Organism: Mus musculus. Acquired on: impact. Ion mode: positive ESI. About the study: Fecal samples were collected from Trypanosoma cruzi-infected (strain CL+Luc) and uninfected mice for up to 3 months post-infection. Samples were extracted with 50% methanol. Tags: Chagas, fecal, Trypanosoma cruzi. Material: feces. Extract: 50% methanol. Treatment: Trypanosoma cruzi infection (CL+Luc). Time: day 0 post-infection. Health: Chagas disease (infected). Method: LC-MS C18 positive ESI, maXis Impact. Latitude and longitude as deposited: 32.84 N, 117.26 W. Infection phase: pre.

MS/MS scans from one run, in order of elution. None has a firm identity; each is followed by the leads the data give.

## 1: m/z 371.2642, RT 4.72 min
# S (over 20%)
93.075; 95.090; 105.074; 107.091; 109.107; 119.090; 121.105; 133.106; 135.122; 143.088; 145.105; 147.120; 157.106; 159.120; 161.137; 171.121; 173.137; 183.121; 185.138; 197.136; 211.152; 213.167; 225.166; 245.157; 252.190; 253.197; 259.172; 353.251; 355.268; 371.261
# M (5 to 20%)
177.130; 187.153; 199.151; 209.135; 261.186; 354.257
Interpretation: Ion formula probably C24H35O3+. Much of the strong signal is not assigned to this ion.

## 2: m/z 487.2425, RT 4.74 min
# S (over 20%)
353.250 [C21H37O2S+ (loss of C3H2O6)]; 371.261 [C21H39O3S+ (loss of C3O5)]; 372.263
# M (5 to 20%)
135.122; 154.090; 182.085; 199.151; 249.164 [C19H21+]; 259.173; 263.203; 295.168; 335.241 [C21H35OS+ (loss of C3H4O7)]; 354.251; 359.162; 365.235
# W (up to 5%)
119.091; 121.104; 133.106 [C7H17S+]; 147.119 [C11H15+]; 149.101 [C7H17OS+]; 157.102 [C12H13+]; 161.137 [C9H21S+]; 185.135; 194.083; 227.145 [C16H19O+]; 323.162
Interpretation: Ion formula probably C24H39O8S+. Likely class: Steroids and steroid derivatives. Confidence 0.77.
Possible structures for C24H38O8S [M+H]+ (probability): CC(CCC(=O)O)C1CCC2C3C(OS(=O)(=O)O)CC4CC(=O)CCC4(C)C3CC(O)C12C, p=0.21 | CC(CCC(=O)O)C1CCC2C3C(O)C=C4CC(OS(=O)(=O)O)CCC4(C)C3CC(O)C12C (in silico), p=0.03 | other, p=0.76

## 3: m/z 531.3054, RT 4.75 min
# S (over 20%)
269.193; 379.302 [C24H43OS+ (loss of C3H4O7)]; 397.313 [C24H45O2S+ (loss of C3H2O6)]; 398.315; 415.323; 416.326
# M (5 to 20%)
107.091; 109.106; 143.111; 145.106 [C8H17S+]; 159.120; 213.167; 227.183; 229.161; 251.183; 253.200 [C16H29S+]; 255.215 [C16H31S+]; 267.176 [C19H23O+]; 270.196; 271.209; 297.224 [C18H33OS+]; 298.230; 380.308; 399.321; 529.298
# W (up to 5%)
131.075; 173.136 [C10H21S+]; 197.135 [C15H17+]; 199.153 [C12H23S+]; 257.191 [C18H25O+]; 272.213; 295.244 [C19H35S+]; 367.306 [C23H43OS+ (loss of C4H4O7)]
Interpretation: Ion formula probably C27H47O8S+. This scan alone may not settle the call. Confidence 0.65.

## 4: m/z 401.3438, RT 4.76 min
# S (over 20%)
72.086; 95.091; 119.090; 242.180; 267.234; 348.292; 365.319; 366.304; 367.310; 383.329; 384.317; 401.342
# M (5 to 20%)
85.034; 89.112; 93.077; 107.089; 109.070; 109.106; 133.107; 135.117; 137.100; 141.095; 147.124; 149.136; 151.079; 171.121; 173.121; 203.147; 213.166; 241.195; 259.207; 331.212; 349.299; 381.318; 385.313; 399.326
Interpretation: Ion formula probably C27H45O2+.

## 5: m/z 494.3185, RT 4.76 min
# S (over 20%)
287.170; 312.198; 313.193; 330.211 [C20H28NO3+ (loss of C7H16O4)]; 331.084; 376.214 [C21H30NO5+ (loss of C6H14O2)]
# M (5 to 20%)
119.090; 133.068; 133.105; 134.064; 135.123; 136.079; 148.082; 149.137; 157.068; 159.121; 165.059; 171.084; 182.088; 203.071 [C12H11O3+]; 245.157 [C16H21O2+]; 258.193; 259.194; 277.220 [C18H29O2+]; 288.171; 304.195 [C18H26NO3+ (loss of C9H18O4)]; 314.195; 331.208 [C24H27O+ (loss of C3H17NO6)]; 341.181; 358.204; 377.217; 395.265; 412.292; 413.282; 430.297 [C26H40NO4+ (loss of CH2O2 + H2O)]; 491.275
Interpretation: Ion formula probably C27H44NO7+. This spectrum alone may not be enough to confirm it. Confidence 0.54.

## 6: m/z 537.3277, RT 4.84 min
# S (over 20%)
126.026; 412.308 [C23H42NO5+ (loss of C2H7NO3S)]; 537.323
# M (5 to 20%)
85.033; 144.107; 251.178 [C14H23N2O2+]; 283.165 [C14H23N2O4+]; 287.225 [C16H31O4+]; 325.240 [C19H33O4+]; 358.210 [C18H32NO4S+ (loss of C7H17NO4)]; 376.219 [C18H34NO5S+ (loss of C7H15NO3)]; 382.320; 400.334; 411.327 [C23H43N2O4+ (loss of C2H6O4S)]; 413.310; 535.319
# W (up to 5%)
109.107; 116.077; 120.086 [C5H14NS+]; 121.105; 132.106; 135.123; 138.096; 145.105 [C8H17S+]; 161.136 [C9H21S+]; 162.115; 205.199; 215.186; 268.231 [C16H30NO2+]; 269.213 [C16H29O3+]; 279.174; 353.237; 355.266; 359.209; 381.321 [C24H45OS+ (loss of CH4N2O7)]; 399.331 [C24H47O2S+ (loss of CH2N2O6)]
Interpretation: C25H49N2O8S+; most likely C25H48N2O8S as [M+H]+. No structure assigned. Likely class: Fatty Acyls. Confidence 0.90.
Possible structures for C25H48N2O8S [M+H]+ (probability): C[N+](C)(C)CC(CC(=O)[O-])OC(=O)CCCCCCCCCCCCCCC(=O)NCCS(=O)(=O)O (in silico), p=0.22 | other, p=0.78

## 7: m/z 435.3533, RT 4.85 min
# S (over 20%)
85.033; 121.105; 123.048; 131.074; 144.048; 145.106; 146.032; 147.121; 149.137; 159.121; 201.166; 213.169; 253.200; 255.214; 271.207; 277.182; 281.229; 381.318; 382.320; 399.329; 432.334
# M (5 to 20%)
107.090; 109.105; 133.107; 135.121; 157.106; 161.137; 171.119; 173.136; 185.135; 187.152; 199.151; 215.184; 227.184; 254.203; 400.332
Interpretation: Ion formula probably C27H47O4+. This scan alone may not settle the call. Much of the strong signal is not assigned to this ion.

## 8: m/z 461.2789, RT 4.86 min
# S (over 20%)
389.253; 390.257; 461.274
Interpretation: Ion formula probably C21H42NaO9+. This scan alone may not settle the call. Confidence 0.50.
Possible structures for C21H42O9 [M+Na]+ (probability): CC(O)COC(C)COC(C)COC(C)COC(C)COC(C)COCCC(=O)O, p=0.11 | CC(O)COC(C)COC(C)COC(C)COC(C)COC(C)COC(C)C(=O)O (in silico), p=0.05 | other, p=0.84
